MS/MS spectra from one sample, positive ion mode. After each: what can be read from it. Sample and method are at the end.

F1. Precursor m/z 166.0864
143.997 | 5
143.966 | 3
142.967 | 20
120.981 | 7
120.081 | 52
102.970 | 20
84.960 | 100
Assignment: Composition C9H12NO2+; not identified further. Much of the strong signal is not assigned to this ion. Retention 3.2 min.

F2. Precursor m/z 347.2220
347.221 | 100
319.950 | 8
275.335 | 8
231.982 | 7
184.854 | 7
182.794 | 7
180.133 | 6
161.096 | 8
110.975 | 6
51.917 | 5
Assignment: Tentative composition C21H31O4+. A better scan would help confirm this. Retention 3.2 min.

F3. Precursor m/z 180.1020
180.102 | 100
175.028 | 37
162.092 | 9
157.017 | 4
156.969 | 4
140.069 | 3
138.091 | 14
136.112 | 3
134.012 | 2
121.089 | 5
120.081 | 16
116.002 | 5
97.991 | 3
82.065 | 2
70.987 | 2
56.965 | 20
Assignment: Tentative composition C10H14NO2+. A better scan would help confirm this. Retention 3.3 min.

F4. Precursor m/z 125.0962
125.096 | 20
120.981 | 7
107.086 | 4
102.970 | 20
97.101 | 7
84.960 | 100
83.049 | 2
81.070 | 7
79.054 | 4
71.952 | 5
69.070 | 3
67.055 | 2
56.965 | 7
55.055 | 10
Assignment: C8H13O+; most likely C8H12O as [M+H]+. No structure assigned. Much of the strong signal is not assigned to this ion. Retention 3.3 min.

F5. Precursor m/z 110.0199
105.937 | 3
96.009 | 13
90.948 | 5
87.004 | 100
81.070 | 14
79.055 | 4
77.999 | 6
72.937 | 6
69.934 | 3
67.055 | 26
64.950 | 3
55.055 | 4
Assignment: Likely magnesium adduct ion: MgC2H4N3O+. A better scan would help confirm this. Retention 3.3 min.

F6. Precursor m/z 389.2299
389.230 | 100 C21H34NaO5+ (precursor)
372.223 | 4
371.219 | 29 C21H32NaO4+ (H2O lost)
Assignment: Tentatively Arbaprostil, CCCCCC(C)(O)C=CC1C(O)CC(=O)C1CC=CCCCC(=O)O (C21H34O5, [M+Na]+). Likely class: Fatty Acyls. Retention 3.4 min.
Chance of each structure for C21H34O5 [M+Na]+: Arbaprostil, CCCCCC(C)(O)C=CC1C(O)CC(=O)C1CC=CCCCC(=O)O 0.65 | Prostaglandin E2 methyl ester, CCCCCC(O)C=CC1C(O)CC(=O)C1CC=CCCCC(=O)OC 0.04 | CCCCCC(O)C=CC1C(CCCCCCC(=O)O)=C(C=O)CC1O 0.03 | none of these 0.28

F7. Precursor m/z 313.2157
313.216 | 100 C21H29O2+ (precursor)
295.205 | 27 C21H27O+ (H2O lost)
295.113 | 6
201.127 | 9 C14H17O+
201.014 | 7
159.117 | 8 C12H15+
157.102 | 10 C12H13+
143.086 | 7 C11H11+
115.074 | 5
107.086 | 9 C8H11+
86.060 | 24
85.065 | 9 C5H9O+
77.881 | 5
Assignment: Tentatively dydrogesterone, CC(=O)C1CCC2C3C=CC4=CC(=O)CCC4(C)C3CCC12C or a related isomer (C21H28O2, [M+H]+). Likely class: Steroids and steroid derivatives. Retention 3.4 min.
Chance of each structure for C21H28O2 [M+H]+: dydrogesterone, CC(=O)C1CCC2C3C=CC4=CC(=O)CCC4(C)C3CCC12C 0.34 | CC(=O)C1CCC2C3CC4CC5(CCC(=O)C=C45)C3CCC12C 0.10 | COC1=CC2=C(C)CC3C(=CCC4(C)C(=O)CCC34)C2(C)CC1 0.04 | none of these 0.52

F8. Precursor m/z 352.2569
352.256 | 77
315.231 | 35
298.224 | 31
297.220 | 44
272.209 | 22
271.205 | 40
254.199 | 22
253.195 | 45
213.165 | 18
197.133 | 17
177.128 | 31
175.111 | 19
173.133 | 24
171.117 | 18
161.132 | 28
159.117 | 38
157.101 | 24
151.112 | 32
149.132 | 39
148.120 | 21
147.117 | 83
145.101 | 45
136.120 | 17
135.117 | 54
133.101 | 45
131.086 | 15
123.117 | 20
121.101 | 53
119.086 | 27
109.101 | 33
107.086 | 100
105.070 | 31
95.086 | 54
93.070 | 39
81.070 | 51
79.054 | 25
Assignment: Losses from the precursor: 3 H2O to 298.224. By mass alone: 151.112 C10H15O+, 149.132 C11H17+, 147.117 C11H15+, 145.101 C11H13+, 135.117 C10H15+, 133.101 C10H13+, 131.086 C10H11+, 123.117 C9H15+, 121.101 C9H13+, 119.086 C9H11+, 109.101 C8H13+, 107.086 C8H11+, 105.070 C8H9+, 95.086 C7H11+, 93.070 C7H9+, 81.070 C6H9+, 79.054 C6H7+. No formula scored well. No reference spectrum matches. Retention 3.4 min.

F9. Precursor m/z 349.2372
349.237 | 100 C21H33O4+ (precursor)
331.226 | 7 C21H31O3+ (H2O lost)
313.215 | 7 C21H29O2+ (2 H2O lost)
301.216 | 15 C20H29O2+ (CH4O2 lost)
295.205 | 7 C21H27O+ (3 H2O lost)
285.221 | 3 C20H29O+ (CH2O2 + H2O lost)
283.205 | 8 C20H27O+ (CH6O3 lost)
277.195 | 3 C21H25+ (H8O4 lost)
267.211 | 4 C20H27+ (CH6O4 lost)
265.195 | 4 C20H25+ (CH8O4 lost)
253.194 | 2
241.196 | 5 C18H25+
213.128 | 3
201.128 | 3 C14H17O+
187.112 | 5 C13H15O+
185.133 | 3 C14H17+
183.117 | 3 C14H15+
173.133 | 3 C13H17+
171.116 | 3 C13H15+
169.101 | 4 C13H13+
161.133 | 2 C12H17+
159.117 | 7 C12H15+
157.101 | 5 C12H13+
147.117 | 6 C11H15+
145.101 | 4 C11H13+
143.086 | 3 C11H11+
135.117 | 3 C10H15+
133.101 | 5 C10H13+
131.085 | 4 C10H11+
121.101 | 4 C9H13+
119.085 | 4 C9H11+
107.085 | 7 C8H11+
95.086 | 3 C7H11+
93.070 | 3 C7H9+
81.070 | 3 C6H9+
79.054 | 3 C6H7+
Assignment: Tentatively Alfadolone, CC12CC(=O)C3C(CCC4CC(O)CCC43C)C1CCC2C(=O)CO (C21H32O4, [M+H]+). Likely class: Steroids and steroid derivatives. Retention 3.4 min.
Chance of each structure for C21H32O4 [M+H]+: Alfadolone, CC12CC(=O)C3C(CCC4CC(O)CCC43C)C1CCC2C(=O)CO 0.61 | CC(=O)C1(O)CCC2C3CCC4CC(O)CCC4(C)C3C(=O)CC21C 0.07 | CC12CCCCC1CCC1C2C2CC3(C(O)O2)C(C(=O)CO)CCC13 0.05 | CC12CCC(O)CC1CCC1C2C(=O)CC2(C)C1CCC(=O)C2(C)O 0.04 | none of these 0.23

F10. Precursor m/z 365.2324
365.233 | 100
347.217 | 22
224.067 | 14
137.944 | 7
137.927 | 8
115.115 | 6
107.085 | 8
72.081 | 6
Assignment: Composition C21H33O5+; not identified further. A better scan would help confirm this. Retention 3.5 min.

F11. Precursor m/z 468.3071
468.302 | 30 C24H42N3O6+ (precursor)
368.243 | 4 C20H34NO5+
315.903 | 5
204.080 | 6
193.847 | 4
156.077 | 100 C6H10N3O2+
110.071 | 86 C5H8N3+
Assignment: Tentative composition C24H42N3O6+. Retention 3.6 min.

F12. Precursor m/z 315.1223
315.121 | 3 C18H19O5+ (precursor)
297.112 | 15 C18H17O4+ (H2O lost)
279.102 | 10 C18H15O3+ (2 H2O lost)
261.091 | 3
165.055 | 12 C9H9O3+
149.060 | 3
145.064 | 2
134.068 | 7
133.065 | 100 C9H9O+
123.044 | 7 C7H7O2+
121.065 | 3
107.049 | 15 C7H7O+
105.070 | 3
Assignment: Tentatively 6-Hydroxyenterolactone, O=C1OCC(Cc2cccc(O)c2)C1Cc1cc(O)ccc1O or a related isomer (C18H18O5, [M+H]+). Likely class: Furanoid lignans. Retention 3.6 min.
Chance of each structure for C18H18O5 [M+H]+: 5-Hydroxyenterolactone, O=C1OCC(Cc2cccc(O)c2)C1Cc1cc(O)cc(O)c1 0.26 | 4'-Hydroxyenterolactone, O=C1OCC(Cc2ccc(O)c(O)c2)C1Cc1cccc(O)c1 0.10 | 4-Hydroxyenterolactone, O=C1OCC(Cc2cccc(O)c2)C1Cc1ccc(O)c(O)c1 0.08 | 6'-Hydroxyenterolactone, O=C1OCC(Cc2cc(O)ccc2O)C1Cc1cccc(O)c1 0.04 | 6-Hydroxyenterolactone, O=C1OCC(Cc2cccc(O)c2)C1Cc1cc(O)ccc1O 0.04 | none of these 0.48

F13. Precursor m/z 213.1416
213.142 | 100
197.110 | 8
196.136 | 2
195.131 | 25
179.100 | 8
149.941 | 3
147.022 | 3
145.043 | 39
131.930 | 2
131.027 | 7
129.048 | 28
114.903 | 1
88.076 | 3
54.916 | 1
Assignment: Likely inorganic or metal-containing ion. A better scan would help confirm this. Retention 3.6 min.

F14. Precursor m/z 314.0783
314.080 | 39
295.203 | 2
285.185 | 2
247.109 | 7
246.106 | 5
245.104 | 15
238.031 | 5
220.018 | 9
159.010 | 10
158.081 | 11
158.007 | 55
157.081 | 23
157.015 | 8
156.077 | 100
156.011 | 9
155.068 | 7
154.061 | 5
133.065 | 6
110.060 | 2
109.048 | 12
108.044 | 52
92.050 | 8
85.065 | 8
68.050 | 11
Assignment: By mass alone: 156.077 C6H10N3O2+, 154.061 C6H8N3O2+, 108.044 C6H6NO+, 92.050 C6H6N+, 85.065 C5H9O+, 68.050 C4H6N+. No formula scored well. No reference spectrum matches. Retention 3.6 min.

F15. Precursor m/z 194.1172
194.117 | 100 C11H16NO2+ (precursor)
136.047 | 3
135.044 | 66 C8H7O2+ (C3H9N lost)
130.989 | 3
112.979 | 2
111.968 | 3
107.049 | 3 C7H7O+ (C4H9NO lost)
93.070 | 1
71.952 | 8
58.066 | 21 C3H8N+
Assignment: Tentatively (4-carboxyphenyl)methyl-trimethylazanium, C[N+](C)(C)Cc1ccc(C(=O)O)cc1 (C11H16NO2, [M]+). Retention 3.7 min.
Chance of each structure for C11H16NO2 [M]+: (4-carboxyphenyl)methyl-trimethylazanium, C[N+](C)(C)Cc1ccc(C(=O)O)cc1 0.57 | (3-carboxyphenyl)methyl-trimethylazanium, C[N+](C)(C)Cc1cccc(C(=O)O)c1 0.06 | none of these 0.37

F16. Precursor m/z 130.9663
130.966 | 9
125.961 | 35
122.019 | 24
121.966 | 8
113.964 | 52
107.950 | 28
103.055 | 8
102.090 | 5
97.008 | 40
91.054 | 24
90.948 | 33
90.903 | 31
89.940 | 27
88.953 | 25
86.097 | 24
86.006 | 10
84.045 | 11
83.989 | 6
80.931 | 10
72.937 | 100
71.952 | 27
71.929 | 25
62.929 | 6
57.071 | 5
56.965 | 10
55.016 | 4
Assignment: Likely inorganic or metal-containing ion. Retention 3.7 min.

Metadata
Organism or sample type: Rattus
MS platform: Q Exactive
Preparation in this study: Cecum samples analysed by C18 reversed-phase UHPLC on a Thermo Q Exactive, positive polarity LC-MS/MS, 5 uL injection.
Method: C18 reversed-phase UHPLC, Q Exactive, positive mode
Material: cecum
Title: SEED - Rat Cecum
Keywords: SEED, CMI, rat, cecum
